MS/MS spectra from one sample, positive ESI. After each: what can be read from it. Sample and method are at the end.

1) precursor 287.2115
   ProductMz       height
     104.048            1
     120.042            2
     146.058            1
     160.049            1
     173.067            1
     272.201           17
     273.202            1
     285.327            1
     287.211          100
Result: Formula candidates: C18H27N2O+ (46% of fragment height). Retention time: 24.2 min.

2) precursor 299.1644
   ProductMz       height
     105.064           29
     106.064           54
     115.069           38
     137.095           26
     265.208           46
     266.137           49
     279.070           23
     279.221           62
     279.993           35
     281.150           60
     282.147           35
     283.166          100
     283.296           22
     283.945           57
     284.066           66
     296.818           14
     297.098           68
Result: The ion is C12H28O6P+. May be an in-source fragment. Retention time: 24.3 min.

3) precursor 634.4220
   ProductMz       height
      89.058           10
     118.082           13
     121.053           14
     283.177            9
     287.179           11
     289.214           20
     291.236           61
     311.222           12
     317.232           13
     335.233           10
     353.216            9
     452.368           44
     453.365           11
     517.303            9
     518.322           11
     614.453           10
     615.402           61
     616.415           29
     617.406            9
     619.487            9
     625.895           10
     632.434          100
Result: Losses from the precursor: H2O to 616.415. By mass alone: 89.058 C4H9O2+. Retention time: 24.4 min.

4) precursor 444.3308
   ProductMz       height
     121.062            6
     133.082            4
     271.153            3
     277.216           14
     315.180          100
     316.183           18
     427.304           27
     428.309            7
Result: [M+NH4]+ of C24H42O6, probably CC(C)(C)CC(C)(C)c1ccc(OCCOCCOCCOCCOCCO)cc1. (p = 0.74). Retention time: 24.5 min.
Peaks:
- 315.180: C16H27O6+
- 427.304: C24H43O6+ loss of NH3
Possible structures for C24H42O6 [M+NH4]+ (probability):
- CC(C)(C)CC(C)(C)c1ccc(OCCOCCOCCOCCOCCO)cc1 (0.74)
- none of these (0.26)

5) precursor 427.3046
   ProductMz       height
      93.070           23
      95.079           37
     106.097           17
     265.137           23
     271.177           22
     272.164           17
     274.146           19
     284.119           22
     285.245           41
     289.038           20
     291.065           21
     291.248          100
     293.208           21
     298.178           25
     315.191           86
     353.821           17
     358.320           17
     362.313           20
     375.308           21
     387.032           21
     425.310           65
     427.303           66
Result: Ion formula probably C24H43O6+. This ion alone may not settle the call. Much of the strong signal is not assigned to this ion. Retention time: 24.5 min.

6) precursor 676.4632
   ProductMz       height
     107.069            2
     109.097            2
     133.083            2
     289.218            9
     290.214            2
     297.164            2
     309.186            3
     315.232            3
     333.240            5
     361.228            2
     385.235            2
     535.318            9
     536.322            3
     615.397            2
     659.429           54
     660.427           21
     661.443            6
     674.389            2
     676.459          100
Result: Formula candidates: C35H66NO11+ (88% of fragment height). Losses from the precursor: NH3 to 659.429. Retention time: 24.6 min.

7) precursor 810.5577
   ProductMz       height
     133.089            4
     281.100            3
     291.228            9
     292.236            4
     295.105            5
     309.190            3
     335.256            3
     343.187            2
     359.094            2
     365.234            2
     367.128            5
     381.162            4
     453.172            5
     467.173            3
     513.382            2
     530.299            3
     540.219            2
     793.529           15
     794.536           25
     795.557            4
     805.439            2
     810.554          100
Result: Ion formula probably C41H80NO14+. This scan alone may not settle the call. (p = 0.82). Retention time: 24.7 min.
Peaks:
- 281.100: C14H17O6+
- 295.105: C11H19O9+
- 309.190: C14H29O7+
- 335.256: C21H35O3+
- 365.234: C21H33O5+
- 513.382: C29H53O7+
- 793.529: C41H77O14+ loss of NH3
- 794.536: C40H76NO14+ loss of CH4
- 810.554: precursor

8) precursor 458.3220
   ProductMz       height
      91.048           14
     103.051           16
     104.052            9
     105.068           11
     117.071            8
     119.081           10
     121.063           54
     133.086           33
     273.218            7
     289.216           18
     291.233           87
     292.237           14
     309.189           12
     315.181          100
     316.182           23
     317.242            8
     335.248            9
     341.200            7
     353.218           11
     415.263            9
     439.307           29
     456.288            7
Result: Formula candidates: C23H44N3O6+ (84% of fragment height). By mass alone: 117.071 C9H9+. Retention time: 25.0 min.

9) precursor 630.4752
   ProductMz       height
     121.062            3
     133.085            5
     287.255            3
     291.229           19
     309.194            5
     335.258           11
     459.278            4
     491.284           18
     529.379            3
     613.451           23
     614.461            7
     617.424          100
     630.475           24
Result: Ion formula probably C31H68NO11+. This scan alone may not settle the call. Much of the strong signal is not assigned to this ion. Retention time: 25.1 min.

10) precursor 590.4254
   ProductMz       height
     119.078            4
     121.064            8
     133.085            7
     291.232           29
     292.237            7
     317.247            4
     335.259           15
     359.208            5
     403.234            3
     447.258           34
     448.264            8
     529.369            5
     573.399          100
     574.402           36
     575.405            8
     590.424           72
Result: Ion formula probably C31H60NO9+. (p = 0.57). Retention time: 25.2 min.
Peaks:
- 121.064: C8H9O+
- 291.232: C19H31O2+
- 359.208: C18H31O7+
- 447.258: C22H39O9+
- 529.369: C29H53O8+ loss of C2H7NO
- 573.399: C31H57O9+ loss of NH3
- 590.424: precursor

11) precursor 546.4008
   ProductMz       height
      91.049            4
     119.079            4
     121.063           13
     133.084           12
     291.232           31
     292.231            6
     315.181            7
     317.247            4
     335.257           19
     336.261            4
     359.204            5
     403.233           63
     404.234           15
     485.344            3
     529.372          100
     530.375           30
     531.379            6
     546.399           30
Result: Ion C29H56NO8+, likely [M+NH4]+ of C29H52O8; structure open. Class: Benzene and substituted derivatives. (p = 0.89). Retention time: 25.3 min.
Peaks:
- 291.232: C19H31O2+
- 315.181: C16H27O6+
- 359.204: C18H31O7+
- 403.233: C20H35O8+
- 529.372: C29H53O8+ loss of NH3
- 546.399: precursor
Possible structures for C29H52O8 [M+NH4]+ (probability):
- CCCCCCC(C)(C)c1ccc(OCCOCCOCCOCCOCCOCCOCCO)cc1 (0.08)
- CCCCCCCCCc1ccc(OCCOCCOCCOCCOCCOCCOCCO)cc1 (0.05)
- none of these (0.87)

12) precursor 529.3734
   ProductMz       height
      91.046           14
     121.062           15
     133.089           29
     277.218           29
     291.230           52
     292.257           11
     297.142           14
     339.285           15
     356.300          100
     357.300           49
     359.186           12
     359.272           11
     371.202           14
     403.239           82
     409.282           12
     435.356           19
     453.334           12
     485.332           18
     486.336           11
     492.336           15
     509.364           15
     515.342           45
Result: Ion formula probably C29H53O8+. This ion alone may not settle the call. Much of the strong signal is not assigned to this ion. Retention time: 25.3 min.

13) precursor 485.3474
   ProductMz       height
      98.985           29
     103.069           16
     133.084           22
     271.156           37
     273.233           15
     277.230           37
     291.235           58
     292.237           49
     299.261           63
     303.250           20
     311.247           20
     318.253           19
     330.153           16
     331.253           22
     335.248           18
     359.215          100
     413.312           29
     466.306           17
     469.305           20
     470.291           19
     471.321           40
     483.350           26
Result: Ion formula probably C27H49O7+. This ion alone may not settle the call. Much of the strong signal is not assigned to this ion. Retention time: 25.4 min.

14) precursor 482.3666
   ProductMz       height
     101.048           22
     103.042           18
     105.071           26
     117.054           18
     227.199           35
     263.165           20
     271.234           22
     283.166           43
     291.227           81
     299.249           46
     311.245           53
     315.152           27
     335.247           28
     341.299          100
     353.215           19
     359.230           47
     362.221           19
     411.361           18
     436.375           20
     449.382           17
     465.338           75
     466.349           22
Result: Losses from the precursor: NH3 to 465.338. By mass alone: 117.054 C5H9O3+. Retention time: 25.4 min.

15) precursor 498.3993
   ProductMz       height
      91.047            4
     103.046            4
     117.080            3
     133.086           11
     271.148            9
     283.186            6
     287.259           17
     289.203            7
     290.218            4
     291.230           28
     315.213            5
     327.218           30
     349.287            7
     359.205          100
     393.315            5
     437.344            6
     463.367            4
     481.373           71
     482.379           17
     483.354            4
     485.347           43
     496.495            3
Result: Ion formula probably C25H56NO8+. This scan alone may not settle the call. Much of the strong signal is not assigned to this ion. Retention time: 25.4 min.

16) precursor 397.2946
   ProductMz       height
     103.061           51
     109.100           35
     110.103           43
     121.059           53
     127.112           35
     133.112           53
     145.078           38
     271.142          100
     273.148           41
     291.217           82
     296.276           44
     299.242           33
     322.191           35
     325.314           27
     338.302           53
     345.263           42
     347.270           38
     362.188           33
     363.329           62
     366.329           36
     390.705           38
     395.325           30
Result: The ion is C23H41O5+. This ion alone may not settle the call. Much of the strong signal is not assigned to this ion. Retention time: 25.5 min.

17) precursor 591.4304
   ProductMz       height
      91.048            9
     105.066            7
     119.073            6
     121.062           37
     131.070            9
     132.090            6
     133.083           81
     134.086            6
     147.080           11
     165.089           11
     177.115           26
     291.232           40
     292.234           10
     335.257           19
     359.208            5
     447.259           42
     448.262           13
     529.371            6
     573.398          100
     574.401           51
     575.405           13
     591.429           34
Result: Formula candidates: C29H59N4O8+ (94% of fragment height). Losses from the precursor: NH3 to 574.401. Retention time: 25.7 min.

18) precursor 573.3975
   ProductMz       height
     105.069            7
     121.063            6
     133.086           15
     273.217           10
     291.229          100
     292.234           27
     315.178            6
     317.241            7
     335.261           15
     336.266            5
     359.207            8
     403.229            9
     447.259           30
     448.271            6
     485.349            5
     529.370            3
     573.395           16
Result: Ion formula probably C31H57O9+. (p = 0.58). Retention time: 25.7 min.
Peaks:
- 105.069: C8H9+
- 121.063: C8H9O+
- 291.229: C19H31O2+
- 335.261: C21H35O3+
- 359.207: C18H31O7+
- 403.229: C20H35O8+
- 447.259: C22H39O9+
- 485.349: C27H49O7+ loss of C4H8O2
- 573.395: precursor
Possible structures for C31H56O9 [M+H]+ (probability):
- CCCCCCCCCc1ccc(OCCOCCOCCOCCOCCOCCOCCOCCO)cc1 (0.19)
- CCCCCCC(C)(C)c1ccc(OCCOCCOCCOCCOCCOCCOCCOCCO)cc1 (0.15)
- CCCCCC(C)(CC)c1ccc(OCCOCCOCCOCCOCCOCCOCCOCCO)cc1 (0.06)
- CCCCC(CCCC)c1ccc(OCCOCCOCCOCCOCCOCCOCCOCCO)cc1 (0.05)
- none of these (0.55)

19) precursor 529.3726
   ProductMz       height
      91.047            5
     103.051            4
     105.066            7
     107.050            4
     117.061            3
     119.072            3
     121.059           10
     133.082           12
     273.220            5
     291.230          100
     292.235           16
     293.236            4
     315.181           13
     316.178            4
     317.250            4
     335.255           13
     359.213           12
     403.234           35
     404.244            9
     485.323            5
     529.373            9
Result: Ion formula probably C29H53O8+. This ion alone may not settle the call. (p = 0.83). Retention time: 25.8 min.
Peaks:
- 273.220: C19H29O+
- 291.230: C19H31O2+
- 315.181: C16H27O6+
- 335.255: C21H35O3+
- 403.234: C20H35O8+
- 529.373: precursor

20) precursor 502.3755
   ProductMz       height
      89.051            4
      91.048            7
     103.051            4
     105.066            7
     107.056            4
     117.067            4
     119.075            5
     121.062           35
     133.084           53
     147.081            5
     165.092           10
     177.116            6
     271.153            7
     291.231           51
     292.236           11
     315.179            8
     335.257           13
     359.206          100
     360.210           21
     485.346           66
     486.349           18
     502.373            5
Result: Ion C27H52NO7+, likely [M+NH4]+ of C27H48O7; structure open. Much of the strong signal is not assigned to this ion. Retention time: 25.9 min.

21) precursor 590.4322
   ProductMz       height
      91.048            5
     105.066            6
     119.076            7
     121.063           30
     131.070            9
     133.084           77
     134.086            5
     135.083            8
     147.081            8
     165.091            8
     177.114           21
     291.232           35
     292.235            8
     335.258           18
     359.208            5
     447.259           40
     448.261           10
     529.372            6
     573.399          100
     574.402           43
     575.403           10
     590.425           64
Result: Ion formula probably C31H60NO9+. (p = 0.57). Retention time: 25.9 min.
Peaks:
- 131.070: C6H11O3+
- 147.081: C10H11O+
- 165.091: C10H13O2+
- 291.232: C19H31O2+
- 359.208: C18H31O7+
- 447.259: C22H39O9+
- 529.372: C29H53O8+ loss of C2H7NO
- 573.399: C31H57O9+ loss of NH3
- 590.425: precursor

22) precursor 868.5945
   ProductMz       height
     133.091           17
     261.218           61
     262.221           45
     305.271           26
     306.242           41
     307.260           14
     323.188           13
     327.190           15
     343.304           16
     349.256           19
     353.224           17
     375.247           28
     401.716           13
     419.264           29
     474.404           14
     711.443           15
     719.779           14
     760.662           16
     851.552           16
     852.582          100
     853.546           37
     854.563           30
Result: Not annotated. Retention time: 26.1 min.

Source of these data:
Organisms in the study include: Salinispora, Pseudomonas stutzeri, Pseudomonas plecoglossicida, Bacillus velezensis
MS platform: micrOTOF-Q II
Preparation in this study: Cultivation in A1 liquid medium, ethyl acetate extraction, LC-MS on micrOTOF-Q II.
Material: culture extract
Medium: A1 liquid medium
Extract: ethyl acetate
Study: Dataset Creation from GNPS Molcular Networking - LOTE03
